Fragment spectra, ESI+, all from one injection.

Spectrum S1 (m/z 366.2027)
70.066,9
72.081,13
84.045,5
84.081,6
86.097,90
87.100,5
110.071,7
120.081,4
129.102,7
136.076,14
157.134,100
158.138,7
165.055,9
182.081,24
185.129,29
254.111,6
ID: Fragments: 185.129 C9H17N2O2+, 157.134 C8H17N2O+, 86.097 C5H12N+. Tentatively Ala-Ile-Tyr, CCC(C)C(NC(=O)C(C)N)C(=O)NC(Cc1ccc(O)cc1)C(=O)O or a related isomer (C18H27N3O5, [M+H]+). Likely class: Polypeptides. Retention 1.8 min.
Ranked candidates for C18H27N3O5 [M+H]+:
  Ile-Ala-Tyr, CCC(C)C(N)C(=O)NC(C)C(=O)NC(Cc1ccc(O)cc1)C(=O)O, p=17%
  Ala-Ile-Tyr, CCC(C)C(NC(=O)C(C)N)C(=O)NC(Cc1ccc(O)cc1)C(=O)O, p=10%
  Leu-Ala-Tyr, CC(C)CC(N)C(=O)NC(C)C(=O)NC(Cc1ccc(O)cc1)C(=O)O, p=6%
  other, p=67%

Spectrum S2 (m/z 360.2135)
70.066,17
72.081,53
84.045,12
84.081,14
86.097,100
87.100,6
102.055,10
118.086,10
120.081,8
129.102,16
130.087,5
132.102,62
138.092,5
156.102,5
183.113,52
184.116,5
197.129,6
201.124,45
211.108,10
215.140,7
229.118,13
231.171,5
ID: Peaks explained: 183.113 C9H15N2O2+, 132.102 C6H14NO2+, 86.097 C5H12N+, 72.081 C4H10N+. Tentatively Glu-Val-Ile, CCC(C)C(NC(=O)C(NC(=O)C(N)CCC(=O)O)C(C)C)C(=O)O or a related isomer (C16H29N3O6, [M+H]+). Retention 1.8 min.
Ranked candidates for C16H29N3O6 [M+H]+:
  Glu-Val-Ile, CCC(C)C(NC(=O)C(NC(=O)C(N)CCC(=O)O)C(C)C)C(=O)O, p=25%
  Glu-Val-Leu, CC(C)CC(NC(=O)C(NC(=O)C(N)CCC(=O)O)C(C)C)C(=O)O, p=13%
  other, p=62%

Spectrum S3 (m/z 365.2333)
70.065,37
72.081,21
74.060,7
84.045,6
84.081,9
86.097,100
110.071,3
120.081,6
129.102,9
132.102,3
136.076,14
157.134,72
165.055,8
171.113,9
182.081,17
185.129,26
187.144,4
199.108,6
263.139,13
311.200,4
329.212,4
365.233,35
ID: Fragments with one fitting formula: 157.134 C8H17N2O+, 86.097 C5H12N+, 84.081 C5H10N+, 72.081 C4H10N+, 70.065 C4H8N+. No confident formula. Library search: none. Retention 1.9 min.

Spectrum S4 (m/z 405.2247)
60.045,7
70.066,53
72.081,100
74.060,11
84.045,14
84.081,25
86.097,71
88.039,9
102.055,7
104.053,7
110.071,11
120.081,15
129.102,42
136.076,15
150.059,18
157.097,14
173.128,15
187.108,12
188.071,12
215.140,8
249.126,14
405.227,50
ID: Fragments with one fitting formula: 136.076 C8H10NO+, 86.097 C5H12N+, 84.081 C5H10N+, 72.081 C4H10N+, 70.066 C4H8N+. Candidate ion formulas, none certain: C19H29N6O4+, score 0.31. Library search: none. Retention 1.9 min.

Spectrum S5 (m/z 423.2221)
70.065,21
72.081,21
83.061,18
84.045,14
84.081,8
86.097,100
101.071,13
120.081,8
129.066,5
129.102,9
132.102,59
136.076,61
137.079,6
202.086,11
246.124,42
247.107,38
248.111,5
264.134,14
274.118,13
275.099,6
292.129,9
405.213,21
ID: Neutral losses: H2O to 405.213. Tentatively Gln-Tyr-Ile, CCC(C)C(NC(=O)C(Cc1ccc(O)cc1)NC(=O)C(N)CCC(N)=O)C(=O)O or a related isomer (C20H30N4O6, [M+H]+). Likely class: Polypeptides. Retention 2.0 min.
Ranked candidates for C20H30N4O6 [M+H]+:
  Gln-Tyr-Leu, CC(C)CC(NC(=O)C(Cc1ccc(O)cc1)NC(=O)C(N)CCC(N)=O)C(=O)O, p=17%
  Gln-Tyr-Ile, CCC(C)C(NC(=O)C(Cc1ccc(O)cc1)NC(=O)C(N)CCC(N)=O)C(=O)O, p=14%
  other, p=69%

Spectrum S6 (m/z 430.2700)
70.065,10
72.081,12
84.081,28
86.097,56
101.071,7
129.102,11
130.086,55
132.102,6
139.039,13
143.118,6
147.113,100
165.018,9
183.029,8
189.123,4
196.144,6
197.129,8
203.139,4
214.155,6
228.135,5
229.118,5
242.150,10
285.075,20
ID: Peaks explained: 147.113 C6H15N2O2+, 86.097 C5H12N+. Ion formula probably C24H36N3O4+. Retention 2.0 min.

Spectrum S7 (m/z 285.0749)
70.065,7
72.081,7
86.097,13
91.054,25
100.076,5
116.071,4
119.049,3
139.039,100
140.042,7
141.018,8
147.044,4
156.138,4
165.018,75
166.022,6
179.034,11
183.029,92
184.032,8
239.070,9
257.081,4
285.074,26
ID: Fragments with one fitting formula: 91.054 C7H7+, 86.097 C5H12N+, 72.081 C4H10N+, 70.065 C4H8N+. Candidate ion formulas, none certain: C11H14ClN4O3+, score 0.24. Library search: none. Retention 2.0 min.

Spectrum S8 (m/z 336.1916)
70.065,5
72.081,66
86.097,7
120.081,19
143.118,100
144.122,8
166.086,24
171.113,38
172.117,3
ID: Assigned ions: 143.118 C7H15N2O+, 72.081 C4H10N+. Tentatively Ala-Val-Phe, CC(N)C(=O)NC(C(=O)NC(Cc1ccccc1)C(=O)O)C(C)C or a related isomer (C17H25N3O4, [M+H]+). Likely class: Polypeptides. Retention 2.1 min.
Ranked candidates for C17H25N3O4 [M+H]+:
  Ala-Val-Phe, CC(N)C(=O)NC(C(=O)NC(Cc1ccccc1)C(=O)O)C(C)C, p=25%
  Val-Ala-Phe, CC(NC(=O)C(N)C(C)C)C(=O)NC(Cc1ccccc1)C(=O)O, p=7%
  other, p=68%

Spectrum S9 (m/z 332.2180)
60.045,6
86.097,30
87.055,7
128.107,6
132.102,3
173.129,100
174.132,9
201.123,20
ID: Fragment formulas: 173.129 C8H17N2O2+, 86.097 C5H12N+. Tentatively Ser-Ile-Leu, CCC(C)C(NC(=O)C(N)CO)C(=O)NC(CC(C)C)C(=O)O or a related isomer (C15H29N3O5, [M+H]+). Likely class: Carboxylic acids and derivatives. Retention 2.2 min.
Ranked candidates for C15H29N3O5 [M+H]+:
  Ser-Ile-Ile, CCC(C)C(NC(=O)C(NC(=O)C(N)CO)C(C)CC)C(=O)O, p=16%
  Ser-Ile-Leu, CCC(C)C(NC(=O)C(N)CO)C(=O)NC(CC(C)C)C(=O)O, p=10%
  Ser-Leu-Leu, CC(C)CC(NC(=O)C(CC(C)C)NC(=O)C(N)CO)C(=O)O, p=4%
  Ser-Leu-Ile, CCC(C)C(NC(=O)C(CC(C)C)NC(=O)C(N)CO)C(=O)O, p=4%
  other, p=66%

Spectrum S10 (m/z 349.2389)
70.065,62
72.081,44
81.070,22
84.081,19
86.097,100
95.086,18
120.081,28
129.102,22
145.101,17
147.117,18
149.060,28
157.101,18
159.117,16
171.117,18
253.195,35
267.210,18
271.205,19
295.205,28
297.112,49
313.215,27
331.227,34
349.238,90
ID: Fragments with one fitting formula: 120.081 C8H10N+, 86.097 C5H12N+, 81.070 C6H9+, 72.081 C4H10N+, 70.065 C4H8N+. No confident formula. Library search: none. Retention 2.2 min.

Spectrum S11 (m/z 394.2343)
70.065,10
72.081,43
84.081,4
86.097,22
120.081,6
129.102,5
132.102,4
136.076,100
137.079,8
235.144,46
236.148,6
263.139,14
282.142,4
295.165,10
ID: Fragment formulas: 235.144 C13H19N2O2+, 136.076 C8H10NO+. C20H32N3O5+; most likely C20H31N3O5 as [M+H]+. No structure assigned. Retention 2.3 min.
Ranked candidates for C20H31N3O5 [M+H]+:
  Tyr-Val-Leu, CC(C)CC(NC(=O)C(NC(=O)C(N)Cc1ccc(O)cc1)C(C)C)C(=O)O, p=7%
  Val-Tyr-Ile, CCC(C)C(NC(=O)C(Cc1ccc(O)cc1)NC(=O)C(N)C(C)C)C(=O)O, p=3%
  other, p=90%

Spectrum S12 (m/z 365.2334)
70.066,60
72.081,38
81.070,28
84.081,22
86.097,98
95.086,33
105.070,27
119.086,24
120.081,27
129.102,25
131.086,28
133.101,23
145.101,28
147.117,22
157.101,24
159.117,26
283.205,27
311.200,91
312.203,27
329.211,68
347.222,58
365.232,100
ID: Neutral losses: H2O to 347.222, 2 H2O to 329.211. Fragments with one fitting formula: 95.086 C7H11+, 86.097 C5H12N+, 81.070 C6H9+, 72.081 C4H10N+, 70.066 C4H8N+. No confident formula. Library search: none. Retention 2.3 min.

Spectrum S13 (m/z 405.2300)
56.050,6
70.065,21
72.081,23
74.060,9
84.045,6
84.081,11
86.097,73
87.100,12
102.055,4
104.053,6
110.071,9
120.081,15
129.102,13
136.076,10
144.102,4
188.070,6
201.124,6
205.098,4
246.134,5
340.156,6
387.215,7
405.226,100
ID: Fragments with one fitting formula: 120.081 C8H10N+, 86.097 C5H12N+, 84.081 C5H10N+, 72.081 C4H10N+, 70.065 C4H8N+. No confident formula. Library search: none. Retention 2.3 min.

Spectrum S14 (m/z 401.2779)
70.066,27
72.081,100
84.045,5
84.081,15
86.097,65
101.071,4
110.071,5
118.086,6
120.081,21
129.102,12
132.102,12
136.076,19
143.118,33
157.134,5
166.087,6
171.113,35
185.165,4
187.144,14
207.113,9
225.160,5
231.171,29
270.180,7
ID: Tentatively CCC(C)C(NC(=O)C(NC(=O)C(C)NC(=O)C(N)C(C)C)C(C)C)C(=O)O or a related isomer (C19H36N4O5, [M+H]+). Retention 2.3 min.

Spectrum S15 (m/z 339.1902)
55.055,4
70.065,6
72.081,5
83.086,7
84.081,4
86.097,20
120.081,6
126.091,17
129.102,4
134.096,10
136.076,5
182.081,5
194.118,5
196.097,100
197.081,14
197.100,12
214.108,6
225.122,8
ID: Ion formula probably C17H27N2O5+. This scan alone may not settle the call. Retention 2.3 min.

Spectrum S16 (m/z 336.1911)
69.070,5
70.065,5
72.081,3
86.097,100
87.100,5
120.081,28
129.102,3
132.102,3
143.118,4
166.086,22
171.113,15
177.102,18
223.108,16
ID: Peaks explained: 120.081 C8H10N+, 86.097 C5H12N+. Tentatively Ile-Gly-Phe, CCC(C)C(N)C(=O)NCC(=O)NC(Cc1ccccc1)C(=O)O or a related isomer (C17H25N3O4, [M+H]+). Likely class: Polypeptides. Retention 2.4 min.
Ranked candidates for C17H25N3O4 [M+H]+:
  Ile-Gly-Phe, CCC(C)C(N)C(=O)NCC(=O)NC(Cc1ccccc1)C(=O)O, p=60%
  Leu-Gly-Phe, CC(C)CC(N)C(=O)NCC(=O)NC(Cc1ccccc1)C(=O)O, p=15%
  other, p=25%

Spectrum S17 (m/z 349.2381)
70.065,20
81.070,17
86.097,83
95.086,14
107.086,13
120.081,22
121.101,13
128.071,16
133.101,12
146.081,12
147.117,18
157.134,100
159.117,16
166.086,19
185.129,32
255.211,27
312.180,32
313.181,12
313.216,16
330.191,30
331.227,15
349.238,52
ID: Neutral losses: H2O to 331.227, 2 H2O to 313.216. Fragments with one fitting formula: 147.117 C11H15+, 120.081 C8H10N+, 86.097 C5H12N+, 81.070 C6H9+, 70.065 C4H8N+. No confident formula. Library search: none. Retention 2.5 min.

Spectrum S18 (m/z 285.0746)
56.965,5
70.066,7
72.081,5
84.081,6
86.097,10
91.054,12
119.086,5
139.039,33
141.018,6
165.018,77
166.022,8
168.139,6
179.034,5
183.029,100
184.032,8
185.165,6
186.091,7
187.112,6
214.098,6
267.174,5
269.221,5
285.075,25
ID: Fragments with one fitting formula: 91.054 C7H7+, 86.097 C5H12N+, 84.081 C5H10N+, 72.081 C4H10N+, 70.066 C4H8N+. No confident formula. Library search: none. Retention 2.5 min.

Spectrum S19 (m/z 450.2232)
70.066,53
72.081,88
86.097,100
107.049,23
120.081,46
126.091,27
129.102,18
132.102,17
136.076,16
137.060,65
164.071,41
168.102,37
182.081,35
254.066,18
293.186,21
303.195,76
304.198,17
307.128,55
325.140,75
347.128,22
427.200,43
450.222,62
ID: Ion formula probably C22H32N3O7+. This scan alone may not settle the call. Retention 2.6 min.

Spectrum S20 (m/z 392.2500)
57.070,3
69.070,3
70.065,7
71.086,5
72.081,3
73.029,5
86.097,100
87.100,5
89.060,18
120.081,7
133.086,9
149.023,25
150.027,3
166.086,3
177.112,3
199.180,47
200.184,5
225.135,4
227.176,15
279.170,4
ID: Fragments with one fitting formula: 120.081 C8H10N+, 89.060 C4H9O2+, 86.097 C5H12N+, 70.065 C4H8N+. No confident formula. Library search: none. Retention 2.7 min.

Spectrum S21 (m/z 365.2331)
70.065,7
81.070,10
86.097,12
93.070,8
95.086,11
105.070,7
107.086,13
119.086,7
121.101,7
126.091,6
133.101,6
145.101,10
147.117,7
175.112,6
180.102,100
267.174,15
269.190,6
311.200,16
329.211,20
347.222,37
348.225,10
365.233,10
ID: Neutral losses: H2O to 347.222, 2 H2O to 329.211. Fragments with one fitting formula: 145.101 C11H13+, 107.086 C8H11+, 95.086 C7H11+, 86.097 C5H12N+, 81.070 C6H9+. No confident formula. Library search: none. Retention 2.7 min.

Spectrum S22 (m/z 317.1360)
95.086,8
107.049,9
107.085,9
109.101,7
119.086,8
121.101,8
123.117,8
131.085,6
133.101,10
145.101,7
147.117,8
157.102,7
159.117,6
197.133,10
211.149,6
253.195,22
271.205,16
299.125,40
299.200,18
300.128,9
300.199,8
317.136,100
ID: Neutral losses: H2O to 299.125. Fragments with one fitting formula: 133.101 C10H13+, 123.117 C9H15+, 121.101 C9H13+, 107.085 C8H11+, 95.086 C7H11+. No confident formula. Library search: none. Retention 2.8 min.

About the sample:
Organism or sample type: Rattus norvegicus
Instrument: Q Exactive
Material: feces
Study: ONR RatStudy
